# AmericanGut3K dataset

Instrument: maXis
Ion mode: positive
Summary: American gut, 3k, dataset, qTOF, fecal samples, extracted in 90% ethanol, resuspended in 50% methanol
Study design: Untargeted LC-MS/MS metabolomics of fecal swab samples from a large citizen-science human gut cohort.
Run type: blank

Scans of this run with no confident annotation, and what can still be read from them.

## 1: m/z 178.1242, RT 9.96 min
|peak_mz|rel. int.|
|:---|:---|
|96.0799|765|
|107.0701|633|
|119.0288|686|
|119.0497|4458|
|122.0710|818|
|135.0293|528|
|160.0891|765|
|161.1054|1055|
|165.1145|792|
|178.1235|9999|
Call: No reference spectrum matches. Formula: undetermined. Precursor loses C3H9N to 119.0497.

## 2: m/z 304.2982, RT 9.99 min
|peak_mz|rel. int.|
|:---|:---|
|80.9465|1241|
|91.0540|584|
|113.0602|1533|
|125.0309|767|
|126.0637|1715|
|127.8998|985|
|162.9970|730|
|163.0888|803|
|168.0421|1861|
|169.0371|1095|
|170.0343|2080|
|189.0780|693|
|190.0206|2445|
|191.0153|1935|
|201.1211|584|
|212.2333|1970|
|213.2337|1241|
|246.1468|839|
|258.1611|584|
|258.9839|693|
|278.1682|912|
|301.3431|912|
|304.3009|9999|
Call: Tentative composition C21H38N+. A better scan would help confirm this. Much of the strong signal is not assigned to this ion.

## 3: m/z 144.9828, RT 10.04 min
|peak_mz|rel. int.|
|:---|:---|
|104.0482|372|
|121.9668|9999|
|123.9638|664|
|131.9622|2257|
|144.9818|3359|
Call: Reads as inorganic or metal-containing ion. Estimated probability 0.80.

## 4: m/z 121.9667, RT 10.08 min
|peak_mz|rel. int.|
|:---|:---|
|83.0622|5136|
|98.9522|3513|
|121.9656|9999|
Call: Reads as inorganic or metal-containing ion. A better scan would help confirm this. Estimated probability 0.61.

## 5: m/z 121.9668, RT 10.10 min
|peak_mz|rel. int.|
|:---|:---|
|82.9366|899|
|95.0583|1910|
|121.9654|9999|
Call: Reads as inorganic or metal-containing ion. A better scan would help confirm this. Estimated probability 0.68.

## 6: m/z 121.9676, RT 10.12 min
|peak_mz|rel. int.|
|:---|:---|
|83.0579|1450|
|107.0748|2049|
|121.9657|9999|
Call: Reads as inorganic or metal-containing ion. A better scan would help confirm this. Estimated probability 0.53.

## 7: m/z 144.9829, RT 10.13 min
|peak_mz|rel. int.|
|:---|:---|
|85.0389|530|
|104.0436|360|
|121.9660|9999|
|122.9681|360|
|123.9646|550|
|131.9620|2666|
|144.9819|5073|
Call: Reads as inorganic or metal-containing ion. Estimated probability 0.80.

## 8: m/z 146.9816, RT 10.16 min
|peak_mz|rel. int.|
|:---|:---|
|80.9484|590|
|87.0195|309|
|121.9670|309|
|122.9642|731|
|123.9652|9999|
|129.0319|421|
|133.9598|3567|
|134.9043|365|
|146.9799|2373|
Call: Reads as inorganic or metal-containing ion. Estimated probability 0.80.

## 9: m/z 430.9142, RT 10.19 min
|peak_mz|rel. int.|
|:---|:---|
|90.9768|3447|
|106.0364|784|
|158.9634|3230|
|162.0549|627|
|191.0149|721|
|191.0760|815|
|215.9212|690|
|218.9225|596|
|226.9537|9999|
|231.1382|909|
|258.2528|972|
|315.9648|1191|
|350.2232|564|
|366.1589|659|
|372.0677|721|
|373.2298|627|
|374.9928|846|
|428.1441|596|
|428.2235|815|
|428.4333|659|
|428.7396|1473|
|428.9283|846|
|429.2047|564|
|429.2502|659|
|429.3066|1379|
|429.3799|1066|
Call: Reads as inorganic or metal-containing ion. A better scan would help confirm this. Estimated probability 0.66.

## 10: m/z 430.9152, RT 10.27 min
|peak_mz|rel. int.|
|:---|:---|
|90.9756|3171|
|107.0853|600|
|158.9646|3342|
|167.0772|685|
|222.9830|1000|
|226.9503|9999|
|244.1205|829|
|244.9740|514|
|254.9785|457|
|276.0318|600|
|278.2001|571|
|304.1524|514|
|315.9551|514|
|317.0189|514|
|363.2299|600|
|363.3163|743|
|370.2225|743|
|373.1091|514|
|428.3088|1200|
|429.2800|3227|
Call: Reads as inorganic or metal-containing ion. Estimated probability 0.80.

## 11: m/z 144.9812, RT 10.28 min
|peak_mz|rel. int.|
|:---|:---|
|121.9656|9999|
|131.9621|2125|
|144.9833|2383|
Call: Reads as inorganic or metal-containing ion. Estimated probability 0.80.

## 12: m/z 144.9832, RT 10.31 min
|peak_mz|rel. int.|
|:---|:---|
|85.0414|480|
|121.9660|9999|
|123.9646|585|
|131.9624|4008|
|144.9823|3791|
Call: Reads as inorganic or metal-containing ion. Estimated probability 0.80.

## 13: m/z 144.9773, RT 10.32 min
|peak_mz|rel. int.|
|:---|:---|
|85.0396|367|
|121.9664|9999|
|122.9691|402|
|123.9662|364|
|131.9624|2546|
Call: Reads as inorganic or metal-containing ion. Estimated probability 0.80.

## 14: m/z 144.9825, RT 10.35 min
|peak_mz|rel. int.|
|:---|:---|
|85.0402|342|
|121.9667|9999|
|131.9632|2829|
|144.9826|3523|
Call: Reads as inorganic or metal-containing ion. Estimated probability 0.80.

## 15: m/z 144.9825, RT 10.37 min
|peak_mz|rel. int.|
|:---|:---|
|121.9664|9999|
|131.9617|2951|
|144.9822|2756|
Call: Reads as inorganic or metal-containing ion. Estimated probability 0.80.

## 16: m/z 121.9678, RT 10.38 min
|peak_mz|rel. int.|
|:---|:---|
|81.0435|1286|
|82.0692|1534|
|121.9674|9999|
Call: Reads as inorganic or metal-containing ion. A better scan would help confirm this. Estimated probability 0.65.

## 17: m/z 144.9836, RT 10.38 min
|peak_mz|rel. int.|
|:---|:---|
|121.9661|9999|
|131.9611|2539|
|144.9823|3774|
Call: Tentative composition C5H2N2NaS+. A better scan would help confirm this. Much of the strong signal is not assigned to this ion.

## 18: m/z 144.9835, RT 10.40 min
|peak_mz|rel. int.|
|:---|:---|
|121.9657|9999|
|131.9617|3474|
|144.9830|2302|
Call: Reads as inorganic or metal-containing ion. Estimated probability 0.80.

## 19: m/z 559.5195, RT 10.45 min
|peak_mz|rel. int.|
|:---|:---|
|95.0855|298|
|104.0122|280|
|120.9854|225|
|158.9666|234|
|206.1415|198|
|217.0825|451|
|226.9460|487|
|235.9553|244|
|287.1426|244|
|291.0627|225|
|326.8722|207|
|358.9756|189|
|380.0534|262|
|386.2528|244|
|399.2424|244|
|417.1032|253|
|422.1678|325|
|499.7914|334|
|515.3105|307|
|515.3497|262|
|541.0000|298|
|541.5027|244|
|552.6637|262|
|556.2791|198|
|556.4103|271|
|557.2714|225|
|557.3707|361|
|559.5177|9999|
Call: Tentative composition C34H68N2NaO2+. This ion alone may not settle the call.
